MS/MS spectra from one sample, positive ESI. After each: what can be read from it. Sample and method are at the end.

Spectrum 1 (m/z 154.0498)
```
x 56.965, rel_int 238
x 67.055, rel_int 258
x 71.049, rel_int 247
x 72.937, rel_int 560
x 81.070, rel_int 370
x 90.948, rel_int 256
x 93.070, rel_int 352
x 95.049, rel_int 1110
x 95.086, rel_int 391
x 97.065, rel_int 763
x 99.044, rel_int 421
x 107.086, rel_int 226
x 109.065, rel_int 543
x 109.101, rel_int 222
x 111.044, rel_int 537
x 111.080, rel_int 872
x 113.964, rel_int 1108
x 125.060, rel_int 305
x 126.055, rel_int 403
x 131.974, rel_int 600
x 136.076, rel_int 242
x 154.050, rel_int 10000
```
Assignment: Ion formula probably C7H8NO3+. RT 0.6 min.

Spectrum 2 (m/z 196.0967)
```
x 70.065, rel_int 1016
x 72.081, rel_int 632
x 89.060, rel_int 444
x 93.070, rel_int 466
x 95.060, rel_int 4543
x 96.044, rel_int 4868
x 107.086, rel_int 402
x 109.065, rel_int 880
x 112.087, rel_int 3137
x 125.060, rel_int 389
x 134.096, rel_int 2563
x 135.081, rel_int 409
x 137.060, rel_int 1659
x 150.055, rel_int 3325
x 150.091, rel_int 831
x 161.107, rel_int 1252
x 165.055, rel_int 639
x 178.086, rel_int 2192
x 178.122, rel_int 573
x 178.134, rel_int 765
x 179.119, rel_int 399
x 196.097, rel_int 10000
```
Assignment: C10H14NO3+; most likely C10H13NO3 as [M+H]+. No structure assigned. RT 0.6 min.
Fragment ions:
- 70.065 C4H8N+
- 72.081 C4H10N+
- 89.060 C4H9O2+
- 93.070 C7H9+
- 96.044 C5H6NO+
- 107.086 C8H11+ (loss of C2H3NO3)
- 109.065 C7H9O+ (loss of C3H5NO2)
- 125.060 C7H9O2+ (loss of C3H5NO)
- 134.096 C9H12N+ (loss of CH2O3)
- 135.081 C9H11O+ (loss of CH3NO2)
- 137.060 C8H9O2+ (loss of C2H5NO)
- 150.055 C8H8NO2+ (loss of C2H6O)
- 150.091 C9H12NO+ (loss of CH2O2)
- 165.055 C9H9O3+ (loss of CH5N)
- 178.086 C10H12NO2+ (loss of H2O)
- 196.097 C10H14NO3+ precursor

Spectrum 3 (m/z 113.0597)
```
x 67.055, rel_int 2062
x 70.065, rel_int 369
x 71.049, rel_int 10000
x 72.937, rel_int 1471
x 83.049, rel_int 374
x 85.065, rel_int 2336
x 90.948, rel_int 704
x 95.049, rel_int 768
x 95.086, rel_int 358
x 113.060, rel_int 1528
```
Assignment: C6H9O2+; most likely C6H8O2 as [M+H]+. No structure assigned. A better scan would help confirm this. RT 0.6 min.
Fragment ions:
- 67.055 C5H7+ (loss of CH2O2)
- 71.049 C4H7O+ (loss of C2H2O)
- 85.065 C5H9O+ (loss of CO)
- 95.049 C6H7O+ (loss of H2O)
- 113.060 C6H9O2+ precursor

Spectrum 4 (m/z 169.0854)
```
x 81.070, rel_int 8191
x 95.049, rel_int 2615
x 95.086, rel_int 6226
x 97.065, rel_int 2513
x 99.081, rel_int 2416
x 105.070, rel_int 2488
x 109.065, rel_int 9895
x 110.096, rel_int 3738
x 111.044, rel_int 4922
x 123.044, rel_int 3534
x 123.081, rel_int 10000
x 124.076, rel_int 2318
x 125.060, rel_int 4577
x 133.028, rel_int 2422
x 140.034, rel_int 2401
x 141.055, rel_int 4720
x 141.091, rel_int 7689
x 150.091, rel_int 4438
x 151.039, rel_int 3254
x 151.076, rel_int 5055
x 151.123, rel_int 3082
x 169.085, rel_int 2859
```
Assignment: C9H13O3+; most likely C9H12O3 as [M+H]+. No structure assigned. RT 0.6 min.
Structure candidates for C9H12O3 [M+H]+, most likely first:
- 8-oxaspiro[4.5]decane-7,9-dione, O=C1CC2(CCCC2)CC(=O)O1, p=6%
- Epoxyoxophorone, CC1(C)CC(=O)C2OC2(C)C1=O, p=5%
- other, p=89%
Fragment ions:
- 81.070 C6H9+ (loss of C3H4O3)
- 95.049 C6H7O+ (loss of C3H6O2)
- 95.086 C7H11+ (loss of C2H2O3)
- 97.065 C6H9O+ (loss of C3H4O2)
- 99.081 C6H11O+ (loss of C3H2O2)
- 105.070 C8H9+ (loss of CH2O2 + H2O)
- 109.065 C7H9O+ (loss of C2H4O2)
- 111.044 C6H7O2+ (loss of C3H6O)
- 123.044 C7H7O2+ (loss of C2H6O)
- 125.060 C7H9O2+ (loss of C2H4O)
- 141.055 C7H9O3+ (loss of C2H4)
- 141.091 C8H13O2+ (loss of CO)
- 151.076 C9H11O2+ (loss of H2O)
- 169.085 C9H13O3+ precursor

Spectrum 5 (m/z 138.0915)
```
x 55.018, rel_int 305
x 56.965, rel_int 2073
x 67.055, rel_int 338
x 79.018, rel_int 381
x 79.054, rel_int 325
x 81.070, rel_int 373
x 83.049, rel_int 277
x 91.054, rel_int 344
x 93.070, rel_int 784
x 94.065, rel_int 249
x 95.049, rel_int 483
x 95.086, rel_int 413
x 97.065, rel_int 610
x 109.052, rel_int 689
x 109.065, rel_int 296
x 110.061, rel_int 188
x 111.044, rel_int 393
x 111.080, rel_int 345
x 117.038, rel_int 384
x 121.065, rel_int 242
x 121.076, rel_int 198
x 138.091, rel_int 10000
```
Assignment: C8H12NO+; most likely C8H11NO as [M+H]+. No structure assigned. RT 0.6 min.
Fragment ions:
- 55.018 C3H3O+ (loss of C5H9N)
- 67.055 C5H7+ (loss of C3H5NO)
- 79.018 C5H3O+ (loss of C3H9N)
- 79.054 C6H7+ (loss of C2H5NO)
- 81.070 C6H9+ (loss of C2H3NO)
- 83.049 C5H7O+ (loss of C3H5N)
- 91.054 C7H7+ (loss of CH5NO)
- 93.070 C7H9+ (loss of CH3NO)
- 94.065 C6H8N+ (loss of C2H4O)
- 95.049 C6H7O+ (loss of C2H5N)
- 95.086 C7H11+ (loss of HNCO)
- 97.065 C6H9O+ (loss of C2H3N)
- 109.052 C6H7NO+•
- 109.065 C7H9O+ (loss of CH3N)
- 110.061 C6H8NO+ (loss of C2H4)
- 111.080 C7H11O+ (loss of HCN)
- 121.065 C8H9O+ (loss of NH3)
- 138.091 C8H12NO+ precursor

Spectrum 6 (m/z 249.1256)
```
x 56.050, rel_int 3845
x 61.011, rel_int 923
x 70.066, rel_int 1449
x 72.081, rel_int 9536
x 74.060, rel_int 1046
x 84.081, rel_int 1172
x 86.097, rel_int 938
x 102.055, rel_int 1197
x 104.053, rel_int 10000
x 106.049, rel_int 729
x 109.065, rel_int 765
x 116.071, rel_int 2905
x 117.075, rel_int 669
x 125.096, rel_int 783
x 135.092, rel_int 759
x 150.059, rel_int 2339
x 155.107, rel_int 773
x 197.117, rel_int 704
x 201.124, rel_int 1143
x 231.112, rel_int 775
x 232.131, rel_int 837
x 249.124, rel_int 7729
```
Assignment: Formula candidates: C10H21N2O3S+, score 0.78. The first would be C10H20N2O3S as [M+H]+. Assuming C10H21N2O3S+: assigned ions: 201.124 C9H17N2O3+, 155.107 C9H15O2+, 150.059 C5H12NO2S+, 135.092 C8H11N2+, 116.071 C5H10NO2+, 109.065 C7H9O+, 104.053 C4H10NS+, 102.055 C4H8NO2+, 86.097 C5H12N+, 84.081 C5H10N+, 74.060 C3H8NO+, 72.081 C4H10N+, 70.066 C4H8N+, 61.011 C2H5S+, 56.050 C3H6N+. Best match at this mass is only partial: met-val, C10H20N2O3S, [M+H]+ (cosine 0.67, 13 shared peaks). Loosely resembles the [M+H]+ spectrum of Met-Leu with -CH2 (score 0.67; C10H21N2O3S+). RT 0.6 min.

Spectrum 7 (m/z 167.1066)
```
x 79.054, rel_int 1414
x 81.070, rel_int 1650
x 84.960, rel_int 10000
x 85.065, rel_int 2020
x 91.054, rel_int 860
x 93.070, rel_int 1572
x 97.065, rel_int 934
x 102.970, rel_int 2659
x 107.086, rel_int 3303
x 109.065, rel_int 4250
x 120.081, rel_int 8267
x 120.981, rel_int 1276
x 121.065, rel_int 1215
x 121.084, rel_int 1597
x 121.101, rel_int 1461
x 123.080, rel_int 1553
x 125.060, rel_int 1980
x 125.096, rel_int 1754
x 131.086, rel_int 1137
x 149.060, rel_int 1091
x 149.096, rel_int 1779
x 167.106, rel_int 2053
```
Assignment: Neutral losses: H2O to 149.096, C3H6 to 125.060, C2H6O to 121.065, C2H4O2 to 107.086. Low-mass fragments fit 149.096 C10H13O+, 125.060 C7H9O2+, 121.065 C8H9O+, 120.081 C8H10N+, 109.065 C7H9O+, 107.086 C8H11+, 97.065 C6H9O+, 93.070 C7H9+, 91.054 C7H7+, 85.065 C5H9O+, 81.070 C6H9+, 79.054 C6H7+. No formula scored well. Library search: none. RT 0.7 min.

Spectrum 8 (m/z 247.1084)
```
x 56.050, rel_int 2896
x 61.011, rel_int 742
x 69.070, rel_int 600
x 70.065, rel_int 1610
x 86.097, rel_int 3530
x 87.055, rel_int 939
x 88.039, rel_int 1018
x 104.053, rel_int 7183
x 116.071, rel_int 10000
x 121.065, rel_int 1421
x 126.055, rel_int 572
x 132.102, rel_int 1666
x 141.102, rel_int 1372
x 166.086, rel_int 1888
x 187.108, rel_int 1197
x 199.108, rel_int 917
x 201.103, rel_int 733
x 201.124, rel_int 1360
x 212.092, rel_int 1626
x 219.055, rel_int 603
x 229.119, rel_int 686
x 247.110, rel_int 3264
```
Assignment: Ion formula probably C13H15N2O3+. A better scan would help confirm this. RT 0.7 min.
Structure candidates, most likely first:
- Antineoplaston A10, O=C1CCC(NC(=O)Cc2ccccc2)C(=O)N1 as [M+H]+, p=30%
- Phenylacetylglutamine, NC(=O)CCC(NC(=O)Cc1ccccc1)C(=O)O as [M+H-H2O]+, p=30%
- other, p=40%
Fragment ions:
- 56.050 C3H6N+
- 69.070 C5H9+
- 70.065 C4H8N+
- 87.055 C3H7N2O+
- 88.039 C3H6NO2+
- 116.071 C5H10NO2+
- 121.065 C8H9O+
- 126.055 C6H8NO2+
- 166.086 C9H12NO2+ (loss of C4H3NO)
- 201.103 C12H13N2O+ (loss of CH2O2)
- 247.110 C13H15N2O3+ precursor

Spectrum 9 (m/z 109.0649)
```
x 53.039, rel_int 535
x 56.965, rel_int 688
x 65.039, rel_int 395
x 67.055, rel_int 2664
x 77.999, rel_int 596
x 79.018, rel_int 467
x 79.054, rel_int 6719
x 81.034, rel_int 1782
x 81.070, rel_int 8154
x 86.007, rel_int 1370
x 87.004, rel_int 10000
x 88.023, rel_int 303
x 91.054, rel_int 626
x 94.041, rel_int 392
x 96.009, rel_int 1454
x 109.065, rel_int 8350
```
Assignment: C7H9O+; most likely C7H8O as [M+H]+. No structure assigned. RT 0.7 min.
Structure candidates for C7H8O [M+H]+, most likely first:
- 2-Allylfuran, C=CCc1ccco1, p=6%
- 3-prop-2-enylfuran, C=CCc1ccoc1, p=4%
- other, p=90%
Fragment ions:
- 53.039 C4H5+ (loss of C3H4O)
- 67.055 C5H7+ (loss of C2H2O)
- 79.018 C5H3O+ (loss of C2H6)
- 79.054 C6H7+ (loss of CH2O)
- 81.034 C5H5O+ (loss of C2H4)
- 81.070 C6H9+ (loss of CO)
- 91.054 C7H7+ (loss of H2O)
- 109.065 C7H9O+ precursor

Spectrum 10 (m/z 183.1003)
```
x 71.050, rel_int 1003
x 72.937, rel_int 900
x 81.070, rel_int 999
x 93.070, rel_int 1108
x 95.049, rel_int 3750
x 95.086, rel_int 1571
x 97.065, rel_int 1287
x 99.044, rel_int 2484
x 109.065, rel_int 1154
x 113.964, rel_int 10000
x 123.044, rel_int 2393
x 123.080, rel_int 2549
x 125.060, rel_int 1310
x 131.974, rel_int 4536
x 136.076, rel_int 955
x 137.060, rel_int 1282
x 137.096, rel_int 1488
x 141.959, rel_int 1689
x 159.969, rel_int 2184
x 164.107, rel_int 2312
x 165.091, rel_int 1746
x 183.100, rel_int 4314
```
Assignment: Neutral losses: H2O to 165.091, C2H6O to 137.060. Low-mass fragments fit 137.096 C9H13O+, 125.060 C7H9O2+, 123.044 C7H7O2+, 99.044 C5H7O2+, 97.065 C6H9O+, 95.086 C7H11+, 95.049 C6H7O+, 93.070 C7H9+, 81.070 C6H9+, 71.050 C4H7O+. No formula scored well. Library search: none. RT 0.7 min.

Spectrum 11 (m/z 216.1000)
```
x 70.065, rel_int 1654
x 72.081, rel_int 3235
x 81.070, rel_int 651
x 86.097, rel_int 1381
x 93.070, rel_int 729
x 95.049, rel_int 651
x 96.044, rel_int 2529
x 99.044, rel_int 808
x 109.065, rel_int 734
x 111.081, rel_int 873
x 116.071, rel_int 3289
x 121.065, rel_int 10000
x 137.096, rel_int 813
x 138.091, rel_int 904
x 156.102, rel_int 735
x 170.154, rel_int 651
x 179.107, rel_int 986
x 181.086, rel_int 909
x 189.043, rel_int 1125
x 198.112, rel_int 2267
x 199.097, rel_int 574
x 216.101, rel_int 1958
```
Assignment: Ion formula probably C11H15NNaO2+. Another ion of the same compound would help confirm this. RT 0.7 min.
Fragment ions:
- 70.065 C4H8N+
- 72.081 C4H10N+
- 81.070 C6H9+
- 86.097 C5H12N+
- 93.070 C7H9+
- 95.049 C6H7O+
- 96.044 C5H6NO+
- 99.044 C5H7O2+
- 109.065 C7H9O+
- 111.081 C7H11O+
- 116.071 C5H10NO2+
- 121.065 C8H9O+ (loss of C3H6NNaO)
- 137.096 C9H13O+ (loss of C2H2NNaO)
- 138.091 C8H12NO+ (loss of C3H3NaO)
- 156.102 C8H14NO2+ (loss of C3HNa)
- 179.107 C11H15O2+ (loss of NNa)
- 216.101 C11H15NNaO2+ precursor

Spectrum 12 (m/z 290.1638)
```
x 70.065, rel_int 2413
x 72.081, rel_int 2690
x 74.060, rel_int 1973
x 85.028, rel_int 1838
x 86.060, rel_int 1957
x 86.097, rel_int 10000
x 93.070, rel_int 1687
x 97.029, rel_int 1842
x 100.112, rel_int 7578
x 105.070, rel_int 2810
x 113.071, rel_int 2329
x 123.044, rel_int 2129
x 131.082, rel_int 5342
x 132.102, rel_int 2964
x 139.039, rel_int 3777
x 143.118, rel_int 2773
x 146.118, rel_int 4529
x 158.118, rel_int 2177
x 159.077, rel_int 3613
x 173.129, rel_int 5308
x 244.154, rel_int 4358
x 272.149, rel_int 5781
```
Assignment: Low-mass fragments fit 158.118 C8H16NO2+, 143.118 C7H15N2O+, 132.102 C6H14NO2+, 131.082 C5H11N2O2+, 113.071 C5H9N2O+, 105.070 C8H9+, 100.112 C6H14N+, 97.029 C5H5O2+, 93.070 C7H9+, 86.097 C5H12N+, 86.060 C4H8NO+, 85.028 C4H5O2+, 74.060 C3H8NO+, 72.081 C4H10N+, 70.065 C4H8N+. No formula scored well. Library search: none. RT 0.7 min.

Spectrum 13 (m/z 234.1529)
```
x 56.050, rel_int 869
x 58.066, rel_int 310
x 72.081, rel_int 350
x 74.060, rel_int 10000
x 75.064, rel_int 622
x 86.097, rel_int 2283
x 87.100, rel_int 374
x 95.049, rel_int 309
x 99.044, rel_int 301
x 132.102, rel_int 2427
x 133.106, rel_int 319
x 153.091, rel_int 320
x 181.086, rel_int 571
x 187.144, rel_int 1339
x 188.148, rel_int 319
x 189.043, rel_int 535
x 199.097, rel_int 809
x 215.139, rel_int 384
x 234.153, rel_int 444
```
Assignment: Tentatively Ile-Thr, CCC(C)C(N)C(=O)NC(C(=O)O)C(C)O or a related isomer (C10H20N2O4, [M+H]+). Class: Carboxylic acids and derivatives. The selected precursor is its M+1 isotope peak. RT 0.7 min.

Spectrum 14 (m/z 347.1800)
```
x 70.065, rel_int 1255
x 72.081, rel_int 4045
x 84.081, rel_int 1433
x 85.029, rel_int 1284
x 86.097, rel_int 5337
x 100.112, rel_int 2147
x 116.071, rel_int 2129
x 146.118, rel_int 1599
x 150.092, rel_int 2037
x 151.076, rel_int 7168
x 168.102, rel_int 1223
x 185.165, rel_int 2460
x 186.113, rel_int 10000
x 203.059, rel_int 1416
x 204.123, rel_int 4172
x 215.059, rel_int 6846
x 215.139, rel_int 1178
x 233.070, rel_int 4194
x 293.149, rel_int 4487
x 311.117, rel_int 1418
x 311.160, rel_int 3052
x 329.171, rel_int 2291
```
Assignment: Neutral losses: 2 H2O to 311.160, 3 H2O to 293.149. Low-mass fragments fit 150.092 C9H12NO+, 146.118 C7H16NO2+, 116.071 C5H10NO2+, 100.112 C6H14N+, 86.097 C5H12N+, 85.029 C4H5O2+, 84.081 C5H10N+, 72.081 C4H10N+, 70.065 C4H8N+. No formula scored well. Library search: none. RT 0.7 min.

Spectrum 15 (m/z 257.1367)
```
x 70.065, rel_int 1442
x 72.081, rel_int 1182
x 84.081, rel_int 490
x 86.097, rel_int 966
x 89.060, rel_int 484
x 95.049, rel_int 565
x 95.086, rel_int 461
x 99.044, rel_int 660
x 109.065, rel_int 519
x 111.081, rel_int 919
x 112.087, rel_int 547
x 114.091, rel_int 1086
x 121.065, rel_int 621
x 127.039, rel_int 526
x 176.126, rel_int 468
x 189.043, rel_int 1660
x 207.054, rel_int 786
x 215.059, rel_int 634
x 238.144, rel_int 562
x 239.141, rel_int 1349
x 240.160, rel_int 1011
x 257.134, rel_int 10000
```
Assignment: Low-mass fragments fit 127.039 C6H7O3+, 121.065 C8H9O+, 114.091 C6H12NO+, 111.081 C7H11O+, 109.065 C7H9O+, 99.044 C5H7O2+, 95.086 C7H11+, 95.049 C6H7O+, 89.060 C4H9O2+, 86.097 C5H12N+, 84.081 C5H10N+, 72.081 C4H10N+, 70.065 C4H8N+. No formula scored well. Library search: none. RT 0.7 min.

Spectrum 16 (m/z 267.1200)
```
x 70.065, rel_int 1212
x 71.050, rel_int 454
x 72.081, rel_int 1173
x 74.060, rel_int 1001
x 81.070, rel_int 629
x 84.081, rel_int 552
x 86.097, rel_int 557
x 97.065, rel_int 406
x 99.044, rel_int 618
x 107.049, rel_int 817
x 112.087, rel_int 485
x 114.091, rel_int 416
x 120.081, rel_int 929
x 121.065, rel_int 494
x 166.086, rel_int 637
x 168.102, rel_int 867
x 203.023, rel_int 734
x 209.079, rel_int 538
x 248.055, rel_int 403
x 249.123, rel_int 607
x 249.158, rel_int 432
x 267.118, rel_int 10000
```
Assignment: Low-mass fragments fit 120.081 C8H10N+, 114.091 C6H12NO+, 99.044 C5H7O2+, 97.065 C6H9O+, 86.097 C5H12N+, 84.081 C5H10N+, 81.070 C6H9+, 74.060 C3H8NO+, 72.081 C4H10N+, 71.050 C4H7O+, 70.065 C4H8N+. No formula scored well. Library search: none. RT 0.7 min.

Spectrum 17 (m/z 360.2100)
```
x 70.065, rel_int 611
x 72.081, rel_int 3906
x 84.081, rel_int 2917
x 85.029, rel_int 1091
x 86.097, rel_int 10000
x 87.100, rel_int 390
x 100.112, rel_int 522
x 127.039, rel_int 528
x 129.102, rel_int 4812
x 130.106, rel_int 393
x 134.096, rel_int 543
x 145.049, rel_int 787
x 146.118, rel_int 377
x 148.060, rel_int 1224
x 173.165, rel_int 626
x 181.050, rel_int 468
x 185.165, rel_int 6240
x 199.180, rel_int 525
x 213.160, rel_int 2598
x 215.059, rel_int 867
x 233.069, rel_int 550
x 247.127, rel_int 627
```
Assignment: Low-mass fragments fit 134.096 C9H12N+, 129.102 C6H13N2O+, 127.039 C6H7O3+, 100.112 C6H14N+, 86.097 C5H12N+, 85.029 C4H5O2+, 84.081 C5H10N+, 72.081 C4H10N+, 70.065 C4H8N+. No formula scored well. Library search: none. RT 0.7 min.

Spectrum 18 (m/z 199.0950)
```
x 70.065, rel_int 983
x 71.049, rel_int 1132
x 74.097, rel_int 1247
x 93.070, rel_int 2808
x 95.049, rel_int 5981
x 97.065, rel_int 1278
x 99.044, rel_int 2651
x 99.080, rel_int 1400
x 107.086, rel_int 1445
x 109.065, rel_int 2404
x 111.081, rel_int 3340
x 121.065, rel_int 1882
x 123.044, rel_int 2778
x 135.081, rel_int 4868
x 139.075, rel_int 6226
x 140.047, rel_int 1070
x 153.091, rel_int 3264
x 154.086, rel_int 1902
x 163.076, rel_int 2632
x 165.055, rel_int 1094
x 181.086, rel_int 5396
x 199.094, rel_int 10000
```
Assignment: Neutral losses: H2O to 181.086. Low-mass fragments fit 135.081 C9H11O+, 123.044 C7H7O2+, 121.065 C8H9O+, 111.081 C7H11O+, 109.065 C7H9O+, 107.086 C8H11+, 99.080 C6H11O+, 99.044 C5H7O2+, 97.065 C6H9O+, 95.049 C6H7O+, 93.070 C7H9+, 71.049 C4H7O+, 70.065 C4H8N+. No formula scored well. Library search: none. RT 0.7 min.

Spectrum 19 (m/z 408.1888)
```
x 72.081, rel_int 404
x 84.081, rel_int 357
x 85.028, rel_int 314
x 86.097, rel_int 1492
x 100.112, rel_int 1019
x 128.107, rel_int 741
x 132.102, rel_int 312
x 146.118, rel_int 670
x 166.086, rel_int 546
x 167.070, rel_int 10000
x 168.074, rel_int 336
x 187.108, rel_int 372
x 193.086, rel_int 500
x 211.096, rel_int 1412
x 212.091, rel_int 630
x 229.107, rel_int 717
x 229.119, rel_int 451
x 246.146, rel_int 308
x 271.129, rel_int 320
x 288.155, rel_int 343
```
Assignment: C17H30NO10+; most likely C17H26O10 as [M+NH4]+. No structure assigned. A better scan would help confirm this. RT 0.7 min.
Structure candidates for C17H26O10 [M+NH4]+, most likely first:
- COc1cc(CC(O)CO)cc(OC)c1OC1OC(CO)C(O)C(O)C1O, p=42%
- Todatriol glucoside, COc1cc(CC(O)COC2OC(CO)C(O)C(O)C2O)cc(O)c1OC, p=8%
- COc1cc(CC(O)COC2OC(CO)C(O)C(O)C2O)cc(OC)c1O, p=5%
- other, p=45%
Fragment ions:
- 166.086 C9H12NO2+
- 167.070 C9H11O3+
- 193.086 C11H13O3+
- 211.096 C11H15O4+
- 212.091 C10H14NO4+
- 229.107 C11H17O5+

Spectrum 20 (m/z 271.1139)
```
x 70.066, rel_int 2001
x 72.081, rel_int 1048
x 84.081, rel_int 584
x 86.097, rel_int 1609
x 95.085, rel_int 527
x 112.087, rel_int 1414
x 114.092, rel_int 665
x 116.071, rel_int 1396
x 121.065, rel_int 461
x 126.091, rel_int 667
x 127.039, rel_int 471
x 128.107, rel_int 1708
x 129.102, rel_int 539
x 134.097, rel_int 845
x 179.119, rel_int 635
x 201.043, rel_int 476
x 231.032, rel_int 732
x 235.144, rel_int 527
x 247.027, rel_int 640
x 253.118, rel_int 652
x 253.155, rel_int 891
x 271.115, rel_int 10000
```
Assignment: Low-mass fragments fit 112.087 C5H10N3+, 95.085 C7H11+, 70.066 C4H8N+. No formula scored well. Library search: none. RT 0.7 min.

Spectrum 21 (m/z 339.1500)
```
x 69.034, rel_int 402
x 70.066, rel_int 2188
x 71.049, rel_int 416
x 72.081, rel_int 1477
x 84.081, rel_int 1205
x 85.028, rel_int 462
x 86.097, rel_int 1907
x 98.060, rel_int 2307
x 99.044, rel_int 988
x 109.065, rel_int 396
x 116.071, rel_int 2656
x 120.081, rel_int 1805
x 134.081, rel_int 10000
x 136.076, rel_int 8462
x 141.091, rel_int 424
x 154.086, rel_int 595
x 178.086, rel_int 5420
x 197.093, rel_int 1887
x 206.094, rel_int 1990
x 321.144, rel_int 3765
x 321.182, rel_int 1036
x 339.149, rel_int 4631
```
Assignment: Low-mass fragments fit 136.076 C8H10NO+, 134.081 C5H12NO3+, 120.081 C8H10N+, 116.071 C5H10NO2+, 99.044 C5H7O2+, 98.060 C5H8NO+, 86.097 C5H12N+, 84.081 C5H10N+, 72.081 C4H10N+, 70.066 C4H8N+. No formula scored well. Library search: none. RT 0.7 min.

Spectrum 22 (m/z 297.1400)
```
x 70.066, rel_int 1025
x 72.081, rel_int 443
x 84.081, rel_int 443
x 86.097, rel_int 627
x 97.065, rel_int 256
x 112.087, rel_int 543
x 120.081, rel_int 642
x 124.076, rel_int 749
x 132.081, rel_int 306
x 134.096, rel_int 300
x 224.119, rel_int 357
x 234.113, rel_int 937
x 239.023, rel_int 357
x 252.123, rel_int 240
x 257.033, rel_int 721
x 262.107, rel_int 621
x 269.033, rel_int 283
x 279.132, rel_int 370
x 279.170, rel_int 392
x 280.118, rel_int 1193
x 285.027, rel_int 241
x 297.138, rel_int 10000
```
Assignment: Low-mass fragments fit 134.096 C9H12N+, 132.081 C9H10N+, 120.081 C8H10N+, 112.087 C5H10N3+, 97.065 C6H9O+, 86.097 C5H12N+, 84.081 C5H10N+, 72.081 C4H10N+, 70.066 C4H8N+. No formula scored well. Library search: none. RT 0.7 min.

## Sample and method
Organism or sample type: Homo sapiens
Mass spectrometer: Q Exactive
Extract: ethanol-water (9:1)
Clinical group: healthy
Method: C18 positive ESI, Q Exactive
Material: feces
Data set: Amerindians UrbanizationGradient
Keywords: feces, urine, skin, urban
